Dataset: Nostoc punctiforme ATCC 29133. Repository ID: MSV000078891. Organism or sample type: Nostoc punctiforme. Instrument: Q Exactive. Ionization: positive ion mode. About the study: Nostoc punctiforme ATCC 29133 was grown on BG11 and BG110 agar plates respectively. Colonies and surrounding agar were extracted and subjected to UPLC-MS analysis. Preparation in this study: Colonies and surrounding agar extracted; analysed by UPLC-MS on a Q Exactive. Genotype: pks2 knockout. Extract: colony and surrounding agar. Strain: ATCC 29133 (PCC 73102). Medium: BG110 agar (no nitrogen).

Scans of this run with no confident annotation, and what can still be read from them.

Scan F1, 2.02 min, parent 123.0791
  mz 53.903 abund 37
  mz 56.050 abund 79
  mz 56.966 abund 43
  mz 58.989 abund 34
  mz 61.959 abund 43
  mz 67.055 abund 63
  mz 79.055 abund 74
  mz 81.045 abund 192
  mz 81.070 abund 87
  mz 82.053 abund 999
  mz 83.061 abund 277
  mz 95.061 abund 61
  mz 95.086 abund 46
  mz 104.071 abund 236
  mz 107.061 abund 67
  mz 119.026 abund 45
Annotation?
Low-mass fragments fit 107.061 C6H7N2+, 95.061 C5H7N2+, 83.061 C4H7N2+, 81.070 C6H9+, 81.045 C4H5N2+, 79.055 C6H7+, 67.055 C5H7+, 56.050 C3H6N+.

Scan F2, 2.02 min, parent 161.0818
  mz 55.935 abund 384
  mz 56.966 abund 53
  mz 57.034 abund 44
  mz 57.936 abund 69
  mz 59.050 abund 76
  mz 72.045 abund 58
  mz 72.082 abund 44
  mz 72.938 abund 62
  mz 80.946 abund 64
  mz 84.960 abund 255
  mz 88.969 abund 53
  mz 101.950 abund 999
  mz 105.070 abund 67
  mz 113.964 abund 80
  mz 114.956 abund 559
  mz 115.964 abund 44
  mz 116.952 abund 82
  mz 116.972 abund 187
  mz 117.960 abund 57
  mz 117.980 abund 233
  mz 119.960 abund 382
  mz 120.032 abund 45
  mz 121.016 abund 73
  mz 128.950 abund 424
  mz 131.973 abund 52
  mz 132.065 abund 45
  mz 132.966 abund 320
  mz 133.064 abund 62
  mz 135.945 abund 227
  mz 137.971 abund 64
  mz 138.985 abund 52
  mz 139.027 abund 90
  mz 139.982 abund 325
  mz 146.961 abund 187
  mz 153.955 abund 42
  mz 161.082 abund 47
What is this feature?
Low-mass fragments fit 105.070 C8H9+, 59.050 C3H7O+.

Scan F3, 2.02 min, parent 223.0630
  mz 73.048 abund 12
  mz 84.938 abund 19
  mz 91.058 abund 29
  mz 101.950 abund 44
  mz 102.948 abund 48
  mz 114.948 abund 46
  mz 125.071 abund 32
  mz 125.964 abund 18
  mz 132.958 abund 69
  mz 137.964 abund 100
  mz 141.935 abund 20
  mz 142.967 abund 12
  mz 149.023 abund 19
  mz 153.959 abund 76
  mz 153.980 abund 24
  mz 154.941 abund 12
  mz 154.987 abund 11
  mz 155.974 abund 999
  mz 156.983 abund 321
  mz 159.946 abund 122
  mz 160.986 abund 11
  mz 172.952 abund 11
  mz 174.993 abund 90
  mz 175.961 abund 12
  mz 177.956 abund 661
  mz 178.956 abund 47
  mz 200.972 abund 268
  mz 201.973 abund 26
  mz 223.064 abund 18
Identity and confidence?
Likely inorganic or metal-containing ion. A better scan would help confirm this. Confidence 0.78.

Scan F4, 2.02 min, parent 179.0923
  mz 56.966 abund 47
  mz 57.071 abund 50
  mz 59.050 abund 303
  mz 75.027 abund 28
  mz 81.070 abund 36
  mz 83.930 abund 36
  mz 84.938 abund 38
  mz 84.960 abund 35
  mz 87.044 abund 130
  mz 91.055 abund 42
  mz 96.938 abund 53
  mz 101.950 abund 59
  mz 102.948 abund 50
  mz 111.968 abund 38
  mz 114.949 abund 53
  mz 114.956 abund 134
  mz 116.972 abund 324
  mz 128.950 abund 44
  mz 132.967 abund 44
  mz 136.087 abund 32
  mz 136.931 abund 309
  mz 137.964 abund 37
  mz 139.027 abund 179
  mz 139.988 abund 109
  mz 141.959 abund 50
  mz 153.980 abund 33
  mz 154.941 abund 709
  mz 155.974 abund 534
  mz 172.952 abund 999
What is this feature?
Low-mass fragments fit 87.044 C4H7O2+, 59.050 C3H7O+.

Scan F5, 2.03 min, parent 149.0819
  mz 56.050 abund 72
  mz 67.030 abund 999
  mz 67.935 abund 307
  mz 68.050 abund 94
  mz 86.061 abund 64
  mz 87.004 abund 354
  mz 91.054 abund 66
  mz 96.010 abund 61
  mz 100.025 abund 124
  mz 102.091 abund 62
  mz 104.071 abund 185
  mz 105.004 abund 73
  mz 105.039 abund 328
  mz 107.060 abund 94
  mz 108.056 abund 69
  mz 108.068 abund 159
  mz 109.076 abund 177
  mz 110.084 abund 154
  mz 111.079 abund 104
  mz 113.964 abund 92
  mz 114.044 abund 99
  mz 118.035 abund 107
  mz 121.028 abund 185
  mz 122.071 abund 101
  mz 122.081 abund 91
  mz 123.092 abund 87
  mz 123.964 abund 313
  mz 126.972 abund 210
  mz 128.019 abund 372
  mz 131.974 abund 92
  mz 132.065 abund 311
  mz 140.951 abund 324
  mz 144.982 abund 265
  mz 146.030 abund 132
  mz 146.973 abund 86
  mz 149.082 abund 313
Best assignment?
Low-mass fragments fit 122.071 C6H8N3+, 107.060 C6H7N2+, 91.054 C7H7+, 86.061 C4H8NO+, 68.050 C4H6N+, 67.030 C3H3N2+, 56.050 C3H6N+.

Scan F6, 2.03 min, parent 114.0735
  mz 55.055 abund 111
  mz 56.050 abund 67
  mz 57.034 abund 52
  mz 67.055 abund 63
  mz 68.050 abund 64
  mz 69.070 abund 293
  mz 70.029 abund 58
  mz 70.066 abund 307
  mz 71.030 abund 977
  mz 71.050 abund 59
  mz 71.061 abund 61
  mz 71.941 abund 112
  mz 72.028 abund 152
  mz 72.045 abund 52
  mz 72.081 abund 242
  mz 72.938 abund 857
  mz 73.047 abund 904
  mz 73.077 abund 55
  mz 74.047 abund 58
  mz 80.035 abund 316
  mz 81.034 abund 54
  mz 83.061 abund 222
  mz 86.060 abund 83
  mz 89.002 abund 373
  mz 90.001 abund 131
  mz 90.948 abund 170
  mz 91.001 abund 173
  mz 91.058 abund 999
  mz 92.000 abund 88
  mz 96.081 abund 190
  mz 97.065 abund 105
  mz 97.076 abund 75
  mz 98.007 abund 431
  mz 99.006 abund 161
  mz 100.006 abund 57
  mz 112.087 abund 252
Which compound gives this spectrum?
No annotation.

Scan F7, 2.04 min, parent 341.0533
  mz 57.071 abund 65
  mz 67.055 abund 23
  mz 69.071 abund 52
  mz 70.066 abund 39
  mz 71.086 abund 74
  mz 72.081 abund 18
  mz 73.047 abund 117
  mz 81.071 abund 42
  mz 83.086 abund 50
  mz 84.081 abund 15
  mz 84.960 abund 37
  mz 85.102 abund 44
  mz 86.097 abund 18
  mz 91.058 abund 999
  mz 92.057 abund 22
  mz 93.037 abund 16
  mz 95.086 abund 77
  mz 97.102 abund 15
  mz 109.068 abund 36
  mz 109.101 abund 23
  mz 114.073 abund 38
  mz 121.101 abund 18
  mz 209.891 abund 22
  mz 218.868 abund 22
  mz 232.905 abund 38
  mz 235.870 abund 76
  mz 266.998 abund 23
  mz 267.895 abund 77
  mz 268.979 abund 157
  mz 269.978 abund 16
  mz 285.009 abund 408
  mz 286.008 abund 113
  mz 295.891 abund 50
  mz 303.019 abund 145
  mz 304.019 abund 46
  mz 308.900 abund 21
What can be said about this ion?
Low-mass fragments fit 95.086 C7H11+, 83.086 C6H11+, 69.071 C5H9+, 57.071 C4H9+.

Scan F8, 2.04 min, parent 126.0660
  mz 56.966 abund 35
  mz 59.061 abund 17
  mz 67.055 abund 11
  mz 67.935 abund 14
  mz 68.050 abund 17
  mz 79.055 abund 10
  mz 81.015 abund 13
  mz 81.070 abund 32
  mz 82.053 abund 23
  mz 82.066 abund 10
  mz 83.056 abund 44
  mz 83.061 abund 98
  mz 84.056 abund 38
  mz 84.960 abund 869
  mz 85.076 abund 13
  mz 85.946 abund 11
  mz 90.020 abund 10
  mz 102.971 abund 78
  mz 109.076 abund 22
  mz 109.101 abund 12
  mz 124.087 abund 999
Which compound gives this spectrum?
Low-mass fragments fit 83.061 C4H7N2+.
